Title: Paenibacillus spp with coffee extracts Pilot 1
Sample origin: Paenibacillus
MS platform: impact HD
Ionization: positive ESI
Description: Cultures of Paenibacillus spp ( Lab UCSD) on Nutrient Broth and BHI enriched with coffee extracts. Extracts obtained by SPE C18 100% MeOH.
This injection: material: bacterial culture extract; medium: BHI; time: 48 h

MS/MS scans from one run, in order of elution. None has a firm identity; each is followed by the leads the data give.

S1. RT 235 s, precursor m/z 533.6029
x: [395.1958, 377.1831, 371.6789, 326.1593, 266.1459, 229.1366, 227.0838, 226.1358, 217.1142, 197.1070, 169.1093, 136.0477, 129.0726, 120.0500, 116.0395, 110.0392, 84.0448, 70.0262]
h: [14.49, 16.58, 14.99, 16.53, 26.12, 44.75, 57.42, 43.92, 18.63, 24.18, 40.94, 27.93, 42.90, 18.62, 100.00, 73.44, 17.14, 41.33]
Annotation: Fragments with one fitting formula: 84.0448 C4H6NO+. Possible markers: 84.0448 (glutamate or glutamine fragment).

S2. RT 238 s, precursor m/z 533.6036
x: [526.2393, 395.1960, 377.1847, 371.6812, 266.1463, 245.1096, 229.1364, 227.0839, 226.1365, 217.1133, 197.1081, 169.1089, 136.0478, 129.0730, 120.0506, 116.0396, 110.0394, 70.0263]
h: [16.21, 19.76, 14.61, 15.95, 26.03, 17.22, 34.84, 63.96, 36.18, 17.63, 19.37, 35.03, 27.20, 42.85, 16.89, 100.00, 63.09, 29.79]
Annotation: No confident match or formula.

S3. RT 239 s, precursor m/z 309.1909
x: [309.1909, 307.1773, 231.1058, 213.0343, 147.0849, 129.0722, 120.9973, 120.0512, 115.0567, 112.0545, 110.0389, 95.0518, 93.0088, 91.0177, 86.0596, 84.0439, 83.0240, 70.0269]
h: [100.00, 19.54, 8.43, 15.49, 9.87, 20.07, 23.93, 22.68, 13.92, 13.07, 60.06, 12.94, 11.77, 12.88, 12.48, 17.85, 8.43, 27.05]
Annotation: Fragments with one fitting formula: 86.0596 C4H8NO+, 84.0439 C4H6NO+, 83.0240 C3H3N2O+. Possible markers: 84.0439 (glutamate or glutamine fragment).

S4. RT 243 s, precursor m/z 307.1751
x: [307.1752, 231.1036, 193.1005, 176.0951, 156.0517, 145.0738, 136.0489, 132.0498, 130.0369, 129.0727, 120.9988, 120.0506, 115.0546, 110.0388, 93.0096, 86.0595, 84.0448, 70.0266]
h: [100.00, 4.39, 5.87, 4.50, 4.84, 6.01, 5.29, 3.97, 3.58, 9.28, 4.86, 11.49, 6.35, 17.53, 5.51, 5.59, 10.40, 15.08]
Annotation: Fragments with one fitting formula: 86.0595 C4H8NO+, 84.0448 C4H6NO+. Possible markers: 84.0448 (glutamate or glutamine fragment).

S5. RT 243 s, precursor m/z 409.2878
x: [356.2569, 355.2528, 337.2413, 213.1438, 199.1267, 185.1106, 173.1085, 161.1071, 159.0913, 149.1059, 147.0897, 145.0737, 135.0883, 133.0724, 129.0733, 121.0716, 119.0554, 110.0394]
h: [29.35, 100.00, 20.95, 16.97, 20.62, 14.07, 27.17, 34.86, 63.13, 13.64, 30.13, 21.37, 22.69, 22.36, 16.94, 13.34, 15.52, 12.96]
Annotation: Fragments with one fitting formula: 161.1071 C10H13N2+, 159.0913 C10H11N2+. Possible markers: 159.0913 (tryptophan immonium).

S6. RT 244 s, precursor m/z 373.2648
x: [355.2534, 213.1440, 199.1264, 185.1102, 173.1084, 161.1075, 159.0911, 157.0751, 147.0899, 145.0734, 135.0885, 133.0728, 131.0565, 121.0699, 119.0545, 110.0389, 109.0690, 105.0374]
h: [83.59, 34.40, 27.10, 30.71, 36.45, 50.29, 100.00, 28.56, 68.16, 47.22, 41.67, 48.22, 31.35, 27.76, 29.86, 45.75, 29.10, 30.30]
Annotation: Mass differences fit H2O to 355.2534. Fragments with one fitting formula: 161.1075 C10H13N2+, 159.0911 C10H11N2+. Possible markers: 159.0911 (tryptophan immonium).

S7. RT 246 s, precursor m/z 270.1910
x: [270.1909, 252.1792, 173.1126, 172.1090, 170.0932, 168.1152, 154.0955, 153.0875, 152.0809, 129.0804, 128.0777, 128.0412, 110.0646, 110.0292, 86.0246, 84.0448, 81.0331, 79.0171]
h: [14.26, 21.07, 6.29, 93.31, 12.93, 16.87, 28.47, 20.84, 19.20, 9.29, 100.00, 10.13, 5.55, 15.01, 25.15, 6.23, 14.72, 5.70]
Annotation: Mass differences fit H2O to 252.1792. Fragments with one fitting formula: 84.0448 C4H6NO+.

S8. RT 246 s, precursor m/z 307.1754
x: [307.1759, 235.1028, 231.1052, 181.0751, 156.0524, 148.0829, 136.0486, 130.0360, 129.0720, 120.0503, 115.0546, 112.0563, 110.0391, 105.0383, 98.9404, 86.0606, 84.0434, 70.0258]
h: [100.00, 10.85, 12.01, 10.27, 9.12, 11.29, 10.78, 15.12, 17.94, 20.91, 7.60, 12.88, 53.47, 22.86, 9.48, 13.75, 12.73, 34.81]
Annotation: Fragments with one fitting formula: 86.0606 C4H8NO+.

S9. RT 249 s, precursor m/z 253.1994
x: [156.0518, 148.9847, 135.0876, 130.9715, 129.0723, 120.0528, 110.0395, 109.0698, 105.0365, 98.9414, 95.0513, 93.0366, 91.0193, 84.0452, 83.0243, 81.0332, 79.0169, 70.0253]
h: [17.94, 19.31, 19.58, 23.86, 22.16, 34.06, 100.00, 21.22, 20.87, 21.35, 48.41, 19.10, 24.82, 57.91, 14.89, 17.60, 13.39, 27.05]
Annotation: No confident match or formula.

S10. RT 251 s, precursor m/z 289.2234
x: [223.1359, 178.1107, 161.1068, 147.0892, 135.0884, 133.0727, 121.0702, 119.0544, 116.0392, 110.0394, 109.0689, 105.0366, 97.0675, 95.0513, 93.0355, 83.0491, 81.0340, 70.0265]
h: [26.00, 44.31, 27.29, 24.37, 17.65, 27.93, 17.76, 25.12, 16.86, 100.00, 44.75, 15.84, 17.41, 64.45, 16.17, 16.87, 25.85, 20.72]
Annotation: Fragments with one fitting formula: 83.0491 C5H7O+, 81.0340 C5H5O+.

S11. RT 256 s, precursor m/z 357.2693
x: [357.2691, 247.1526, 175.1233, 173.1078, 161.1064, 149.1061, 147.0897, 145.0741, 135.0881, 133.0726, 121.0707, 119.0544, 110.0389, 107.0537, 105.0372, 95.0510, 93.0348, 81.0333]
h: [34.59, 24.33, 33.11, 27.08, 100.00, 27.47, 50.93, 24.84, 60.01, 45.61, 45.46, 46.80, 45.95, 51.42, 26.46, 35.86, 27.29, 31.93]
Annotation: No confident match or formula.

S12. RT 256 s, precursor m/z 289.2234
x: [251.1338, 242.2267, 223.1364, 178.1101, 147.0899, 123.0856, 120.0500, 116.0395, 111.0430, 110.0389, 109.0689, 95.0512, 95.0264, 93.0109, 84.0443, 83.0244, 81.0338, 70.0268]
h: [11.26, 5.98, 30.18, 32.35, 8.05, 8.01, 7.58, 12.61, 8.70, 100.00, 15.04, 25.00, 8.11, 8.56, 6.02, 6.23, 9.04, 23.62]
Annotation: Fragments with one fitting formula: 84.0443 C4H6NO+, 83.0244 C3H3N2O+, 81.0338 C5H5O+.

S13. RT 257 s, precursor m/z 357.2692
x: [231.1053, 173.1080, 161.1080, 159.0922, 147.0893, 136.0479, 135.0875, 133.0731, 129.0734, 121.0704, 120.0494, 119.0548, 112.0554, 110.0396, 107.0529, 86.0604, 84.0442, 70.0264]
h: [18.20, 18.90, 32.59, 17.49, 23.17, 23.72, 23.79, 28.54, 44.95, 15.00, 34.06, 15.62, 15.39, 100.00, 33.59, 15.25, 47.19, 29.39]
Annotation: Fragments with one fitting formula: 86.0604 C4H8NO+, 84.0442 C4H6NO+. Possible markers: 84.0442 (glutamate or glutamine fragment).

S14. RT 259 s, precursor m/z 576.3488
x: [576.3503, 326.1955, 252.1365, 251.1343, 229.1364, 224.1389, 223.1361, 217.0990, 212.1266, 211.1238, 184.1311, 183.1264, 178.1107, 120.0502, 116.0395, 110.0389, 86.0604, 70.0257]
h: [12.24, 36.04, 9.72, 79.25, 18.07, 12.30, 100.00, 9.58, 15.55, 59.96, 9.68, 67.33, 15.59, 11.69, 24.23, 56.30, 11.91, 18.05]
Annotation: Fragments with one fitting formula: 86.0604 C4H8NO+.

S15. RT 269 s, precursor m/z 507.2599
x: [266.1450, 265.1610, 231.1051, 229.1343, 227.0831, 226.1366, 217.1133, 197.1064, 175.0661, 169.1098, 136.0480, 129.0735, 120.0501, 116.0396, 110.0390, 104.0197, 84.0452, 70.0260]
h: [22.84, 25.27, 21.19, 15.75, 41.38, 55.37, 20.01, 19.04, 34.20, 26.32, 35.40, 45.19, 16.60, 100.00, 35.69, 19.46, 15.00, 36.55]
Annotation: Fragments with one fitting formula: 84.0452 C4H6NO+. Possible markers: 84.0452 (glutamate or glutamine fragment).

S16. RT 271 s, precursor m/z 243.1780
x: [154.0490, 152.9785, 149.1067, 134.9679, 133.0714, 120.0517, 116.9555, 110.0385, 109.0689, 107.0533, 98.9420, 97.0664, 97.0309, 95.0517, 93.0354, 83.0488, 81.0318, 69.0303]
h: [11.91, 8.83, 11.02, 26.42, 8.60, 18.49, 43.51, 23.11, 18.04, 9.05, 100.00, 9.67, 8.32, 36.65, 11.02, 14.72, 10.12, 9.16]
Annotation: No confident match or formula.

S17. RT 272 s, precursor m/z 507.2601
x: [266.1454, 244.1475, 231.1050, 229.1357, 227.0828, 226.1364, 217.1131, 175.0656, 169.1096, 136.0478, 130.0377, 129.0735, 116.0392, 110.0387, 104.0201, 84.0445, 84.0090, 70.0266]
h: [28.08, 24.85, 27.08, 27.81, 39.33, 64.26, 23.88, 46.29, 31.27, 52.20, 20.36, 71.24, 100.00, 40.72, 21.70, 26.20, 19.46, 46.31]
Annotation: Fragments with one fitting formula: 84.0445 C4H6NO+. Possible markers: 84.0445 (glutamate or glutamine fragment).

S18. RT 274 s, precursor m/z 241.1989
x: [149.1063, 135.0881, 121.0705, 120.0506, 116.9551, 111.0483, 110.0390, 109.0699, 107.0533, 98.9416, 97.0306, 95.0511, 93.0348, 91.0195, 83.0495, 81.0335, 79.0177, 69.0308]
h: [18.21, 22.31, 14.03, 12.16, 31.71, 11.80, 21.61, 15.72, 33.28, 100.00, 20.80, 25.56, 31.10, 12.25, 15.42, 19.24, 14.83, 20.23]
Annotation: Unknown.

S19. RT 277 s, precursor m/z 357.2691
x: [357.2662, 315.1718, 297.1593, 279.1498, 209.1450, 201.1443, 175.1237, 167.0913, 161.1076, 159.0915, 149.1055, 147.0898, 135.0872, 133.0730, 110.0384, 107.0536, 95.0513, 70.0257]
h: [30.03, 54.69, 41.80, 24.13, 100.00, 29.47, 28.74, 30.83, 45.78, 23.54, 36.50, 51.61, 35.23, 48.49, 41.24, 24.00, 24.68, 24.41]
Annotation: Not annotated.

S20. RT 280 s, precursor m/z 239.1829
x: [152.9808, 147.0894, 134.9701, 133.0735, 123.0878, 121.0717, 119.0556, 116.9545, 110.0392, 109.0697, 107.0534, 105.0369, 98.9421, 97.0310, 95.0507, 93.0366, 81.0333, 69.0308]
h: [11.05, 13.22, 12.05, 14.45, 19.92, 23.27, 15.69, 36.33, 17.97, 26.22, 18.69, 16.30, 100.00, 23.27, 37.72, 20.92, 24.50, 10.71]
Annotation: Not annotated.

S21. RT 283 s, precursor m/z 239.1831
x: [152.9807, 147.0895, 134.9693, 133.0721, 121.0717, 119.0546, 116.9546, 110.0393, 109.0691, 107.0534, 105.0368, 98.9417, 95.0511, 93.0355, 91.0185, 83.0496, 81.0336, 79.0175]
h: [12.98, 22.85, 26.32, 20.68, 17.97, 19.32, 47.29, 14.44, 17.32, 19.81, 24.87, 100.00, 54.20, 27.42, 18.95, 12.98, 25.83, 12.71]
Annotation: Not annotated.

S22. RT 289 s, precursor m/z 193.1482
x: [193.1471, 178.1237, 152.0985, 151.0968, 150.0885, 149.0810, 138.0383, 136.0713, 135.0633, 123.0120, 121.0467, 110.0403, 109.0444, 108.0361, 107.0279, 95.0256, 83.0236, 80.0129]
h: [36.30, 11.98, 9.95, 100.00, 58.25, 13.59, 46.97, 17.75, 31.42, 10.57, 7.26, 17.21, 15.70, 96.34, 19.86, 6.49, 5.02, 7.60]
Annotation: Unassigned.

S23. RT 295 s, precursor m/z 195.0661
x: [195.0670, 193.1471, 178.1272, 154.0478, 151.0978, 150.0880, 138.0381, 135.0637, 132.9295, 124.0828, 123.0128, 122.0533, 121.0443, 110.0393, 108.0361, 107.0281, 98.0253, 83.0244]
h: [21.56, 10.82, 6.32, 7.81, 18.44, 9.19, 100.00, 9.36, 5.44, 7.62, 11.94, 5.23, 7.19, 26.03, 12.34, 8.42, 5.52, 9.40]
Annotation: Not annotated.

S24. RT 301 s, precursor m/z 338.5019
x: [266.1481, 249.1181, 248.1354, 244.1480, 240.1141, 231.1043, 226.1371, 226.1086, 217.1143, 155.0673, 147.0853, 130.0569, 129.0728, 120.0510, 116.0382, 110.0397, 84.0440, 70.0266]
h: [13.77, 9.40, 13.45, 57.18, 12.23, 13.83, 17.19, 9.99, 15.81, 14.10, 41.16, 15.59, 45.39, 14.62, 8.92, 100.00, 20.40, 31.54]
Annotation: Fragments with one fitting formula: 84.0440 C4H6NO+. Possible markers: 84.0440 (glutamate or glutamine fragment).

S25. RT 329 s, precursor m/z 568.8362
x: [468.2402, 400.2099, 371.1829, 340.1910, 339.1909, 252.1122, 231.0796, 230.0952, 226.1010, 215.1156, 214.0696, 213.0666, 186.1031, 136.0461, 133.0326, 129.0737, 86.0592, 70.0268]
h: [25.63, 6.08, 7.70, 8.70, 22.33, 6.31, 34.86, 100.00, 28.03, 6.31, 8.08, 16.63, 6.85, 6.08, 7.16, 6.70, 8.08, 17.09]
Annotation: Fragments with one fitting formula: 86.0592 C4H8NO+.
